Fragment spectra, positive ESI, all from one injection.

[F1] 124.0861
83.0601 6 C4H7N2+
106.0141 4
124.0860 100 precursor
Assignment: The ion is C6H10N3+. A better scan would help confirm this. RT = 576 s

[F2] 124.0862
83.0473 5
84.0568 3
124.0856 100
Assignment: Ion C6H10N3+, likely [M+H]+ of C6H9N3; structure open. A better scan would help confirm this. RT = 584 s.
Chance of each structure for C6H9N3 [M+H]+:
- 2-amino-4,6-dimethylpyrimidine, Cc1cc(C)nc(N)n1 (29%)
- 2,5-dimethylpyrimidin-4-amine, Cc1ncc(C)c(N)n1 (5%)
- 3-methylidene-5-prop-2-enyl-1,2-dihydro-1,2,4-triazole, C=CCC1=NC(=C)NN1 (4%)
- something else (62%)

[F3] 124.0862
83.0599 4 C4H7N2+
107.0337 3
124.0865 100 precursor
Assignment: The ion is C6H10N3+. A better scan would help confirm this. RT = 585 s

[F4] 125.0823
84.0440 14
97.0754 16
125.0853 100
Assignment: Tentative composition C5H9N4+. A better scan would help confirm this. RT = 594 s

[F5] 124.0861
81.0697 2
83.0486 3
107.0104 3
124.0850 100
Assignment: The ion is C6H10N3+. A better scan would help confirm this. RT = 586 s

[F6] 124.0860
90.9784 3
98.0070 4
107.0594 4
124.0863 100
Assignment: The ion is C6H10N3+. A better scan would help confirm this. RT = 579 s

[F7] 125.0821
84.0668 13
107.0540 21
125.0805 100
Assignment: Tentative composition C5H9N4+. A better scan would help confirm this. RT = 597 s

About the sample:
MS platform: maXis
Method: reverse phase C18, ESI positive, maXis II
Run type: blank
Data set: twin study
Tags: fecal, NAFLD, twins
